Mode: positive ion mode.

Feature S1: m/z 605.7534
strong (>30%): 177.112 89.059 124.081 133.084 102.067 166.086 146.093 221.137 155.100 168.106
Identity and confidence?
By mass alone: 89.059 C4H9O2+. Possible markers: 89.059 (polyethylene glycol unit). Elutes at 4.2 min.

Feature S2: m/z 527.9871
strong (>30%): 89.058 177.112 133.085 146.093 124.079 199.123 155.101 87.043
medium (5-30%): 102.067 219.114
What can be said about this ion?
By mass alone: 87.043 C4H7O2+. Elutes at 4.2 min.

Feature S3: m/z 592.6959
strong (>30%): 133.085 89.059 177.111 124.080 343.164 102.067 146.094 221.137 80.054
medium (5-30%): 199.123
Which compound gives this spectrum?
By mass alone: 89.059 C4H9O2+. Possible markers: 89.059 (polyethylene glycol unit). Elutes at 4.3 min.

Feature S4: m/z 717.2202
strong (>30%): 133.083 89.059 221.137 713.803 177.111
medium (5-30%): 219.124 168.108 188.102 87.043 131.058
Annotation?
By mass alone: 89.059 C4H9O2+, 87.043 C4H7O2+. Possible markers: 89.059 (polyethylene glycol unit). Elutes at 4.3 min.

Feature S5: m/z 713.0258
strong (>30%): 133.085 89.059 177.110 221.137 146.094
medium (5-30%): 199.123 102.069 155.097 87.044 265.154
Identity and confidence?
By mass alone: 89.059 C4H9O2+, 87.044 C4H7O2+. Possible markers: 89.059 (polyethylene glycol unit). Elutes at 4.3 min.

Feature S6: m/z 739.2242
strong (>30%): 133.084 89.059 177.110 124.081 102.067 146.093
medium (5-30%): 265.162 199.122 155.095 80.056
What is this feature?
By mass alone: 89.059 C4H9O2+. Possible markers: 89.059 (polyethylene glycol unit). Elutes at 4.3 min.

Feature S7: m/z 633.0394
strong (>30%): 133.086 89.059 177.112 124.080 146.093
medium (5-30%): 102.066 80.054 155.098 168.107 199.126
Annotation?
By mass alone: 89.059 C4H9O2+. Possible markers: 89.059 (polyethylene glycol unit). Elutes at 4.3 min.

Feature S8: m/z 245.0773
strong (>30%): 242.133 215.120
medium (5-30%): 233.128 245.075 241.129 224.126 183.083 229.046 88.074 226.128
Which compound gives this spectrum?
No annotation. Elutes at 4.5 min.

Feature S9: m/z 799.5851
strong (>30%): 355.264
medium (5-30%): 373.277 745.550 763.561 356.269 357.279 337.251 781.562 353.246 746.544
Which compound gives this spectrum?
Precursor loses 2 H2O to 763.561, 3 H2O to 745.550. Elutes at 6.6 min.

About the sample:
Sample origin: Homo sapiens
Acquired on: impact
Clinical group: healthy
Extract: ethanol-water (9:1)
Time: day 18
Method: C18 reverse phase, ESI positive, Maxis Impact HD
Material: feces
Title: Malawi Legume Study
Keywords: Stool, metabolomics
